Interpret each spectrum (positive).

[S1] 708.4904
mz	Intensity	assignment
57.070	460	C4H9+ (*C(C)(C)C)
87.044	241	C4H7O2+
89.060	999	C4H9O2+ (*CCOCCO)
121.065	193	C8H9O+
131.071	126	C6H11O3+
133.086	825	C6H13O3+ (*CCOCCOCCO)
147.081	144	C10H11O+
165.091	61	C10H13O2+
177.113	200	C8H17O4+ (*CCOCCOCCOCCO)
233.190	240	C16H25O+ (*CCOc1ccc(C(C)(C)CC(C)(C)C)cc1)
277.216	390	C18H29O2+ (*CCOCCOc1ccc(C(C)(C)CC(C)(C)C)cc1)
321.244	51	C20H33O3+ (*CCOCCOCCOc1ccc(C(C)(C)CC(C)(C)C)cc1)
447.346	45
691.470	41
Call: Likely Octoxynol-11, CC(C)(C)CC(C)(C)c1ccc(OCCOCCOCCOCCOCCOCCOCCOCCOCCOCCOCCO)cc1 (C36H66O12, [M+NH4]+). Class: Benzene and substituted derivatives. (p = 0.75). Observed at 5.2 min.
Possible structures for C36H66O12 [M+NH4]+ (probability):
  Octoxynol-11, CC(C)(C)CC(C)(C)c1ccc(OCCOCCOCCOCCOCCOCCOCCOCCOCCOCCOCCO)cc1 0.75
  CCCCCCCCc1ccc(OCCOCCOCCOCCOCCOCCOCCOCCOCCOCCOCCO)cc1 0.03
  none of these 0.22

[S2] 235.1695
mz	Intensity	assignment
57.070	177	C4H9+
91.054	22	C7H7+
95.086	10	C7H11+
105.070	10	C8H9+
123.044	12	C7H7O2+
131.086	9
133.065	9
175.112	10	C12H15O+ (C3H8O lost)
177.055	12
179.107	241	C11H15O2+ (C4H8 lost)
180.110	9
211.941	9
217.123	13
235.170	999	precursor
Call: [M+H]+ of C15H22O2; a weak lead is 3,5-Ditert-butyl-4-hydroxybenzaldehyde, CC(C)(C)c1cc(C=O)cc(C(C)(C)C)c1O or something close to it. (p = 0.57). Observed at 5.2 min.
Possible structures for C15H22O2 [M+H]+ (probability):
  3,5-Ditert-butyl-4-hydroxybenzaldehyde, CC(C)(C)c1cc(C=O)cc(C(C)(C)C)c1O 0.43
  3,5-Di-tert-butylsalicylaldehyde, CC(C)(C)c1cc(C=O)c(O)c(C(C)(C)C)c1 0.06
  none of these 0.51

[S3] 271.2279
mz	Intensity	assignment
55.055	376	C4H7+
57.071	336	C4H9+
69.070	475	C5H9+
81.070	682	C6H9+
83.086	448	C6H11+
84.045	318
85.065	389	C5H9O+
95.086	565	C7H11+
97.101	651	C7H13+
109.101	415	C8H13+
129.066	328
130.050	999
147.077	420
271.230	455	precursor
Call: Ion formula C16H31O3+; adduct and structure open. A better scan would help confirm this. (p = 0.96). Observed at 5.2 min.
Possible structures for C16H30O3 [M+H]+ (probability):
  9-Oxohexadecanoic acid, CCCCCCCC(=O)CCCCCCCC(=O)O 0.22
  10-keto palmitic acid, CCCCCCC(=O)CCCCCCCCC(=O)O 0.05
  none of these 0.73

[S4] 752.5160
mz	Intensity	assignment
57.070	455	C4H9+
87.044	267	C4H7O2+
89.060	999	C4H9O2+
121.065	161	C8H9O+
131.070	94	C6H11O3+
133.086	585	C6H13O3+
147.081	102	C10H11O+
165.091	120	C10H13O2+
175.096	70	C8H15O4+
177.112	115	C8H17O4+
233.190	199	C16H25O+
277.216	286	C18H29O2+
361.276	88	C23H37O3+
447.347	39
Call: [M+NH4]+ of C38H70O13; best candidate, uncertain: CC(C)(C)CC(C)(C)c1ccc(OCCOCCOCCOCCOCCOCCOCCOCCOCCOCCOCCOCCO)cc1. (p = 0.56). Observed at 5.2 min.
Possible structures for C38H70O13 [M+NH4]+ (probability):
  CC(C)(C)CC(C)(C)c1ccc(OCCOCCOCCOCCOCCOCCOCCOCCOCCOCCOCCOCCO)cc1 0.56
  CCCCCCCCc1ccc(OCCOCCOCCOCCOCCOCCOCCOCCOCCOCCOCCOCCO)cc1 0.08
  none of these 0.36

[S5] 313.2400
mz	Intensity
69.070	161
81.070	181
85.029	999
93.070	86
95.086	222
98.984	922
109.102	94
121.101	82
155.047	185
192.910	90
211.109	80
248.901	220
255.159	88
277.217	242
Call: By mass alone: 121.101 C9H13+, 109.102 C8H13+, 95.086 C7H11+, 93.070 C7H9+, 85.029 C4H5O2+, 81.070 C6H9+, 69.070 C5H9+. Observed at 5.2 min.

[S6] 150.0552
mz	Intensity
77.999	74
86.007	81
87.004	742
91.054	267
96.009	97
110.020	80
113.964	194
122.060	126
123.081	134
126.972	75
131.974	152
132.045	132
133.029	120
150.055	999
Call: Ion formula C8H8NO2+; adduct and structure open. Observed at 5.2 min.

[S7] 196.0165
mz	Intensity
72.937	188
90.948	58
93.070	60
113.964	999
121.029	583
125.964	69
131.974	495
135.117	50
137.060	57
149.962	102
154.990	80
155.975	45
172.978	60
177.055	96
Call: Reads as inorganic or metal-containing ion. (p = 0.80). Observed at 5.2 min.

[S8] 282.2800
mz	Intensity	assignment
55.055	44	C4H7+
57.070	216	C4H9+
69.070	110	C5H9+
71.086	185	C5H11+
81.070	59	C6H9+
83.086	87	C6H11+
85.101	108	C6H13+
95.085	74	C7H11+
97.101	88	C7H13+
109.101	41	C8H13+
135.117	44	C10H15+
240.269	79	C16H34N+ (C2H2O lost)
242.284	999
282.279	231	precursor
Call: Tentative composition C18H36NO+. (p = 0.61). Observed at 5.2 min.
Possible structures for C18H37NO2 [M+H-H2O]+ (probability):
  N-[(2S,3R)-3-hydroxyhexadecan-2-yl]acetamide, CCCCCCCCCCCCCC(O)C(C)NC(C)=O 0.08
  N-(16-hydroxyhexadecyl)acetamide, CC(=O)NCCCCCCCCCCCCCCCCO 0.05
  N-(1-hydroxyhexadecan-2-yl)acetamide, CCCCCCCCCCCCCCC(CO)NC(C)=O 0.03
  none of these 0.84

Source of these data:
Species: Homo sapiens
Instrument: Q Exactive
Preparation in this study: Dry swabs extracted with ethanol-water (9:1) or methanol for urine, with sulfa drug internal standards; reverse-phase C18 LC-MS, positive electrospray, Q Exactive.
Sample metadata: material: urine; extract: methanol; method: C18 positive ESI, Q Exactive; clinical group: healthy
Study: Amerindians UrbanizationGradient
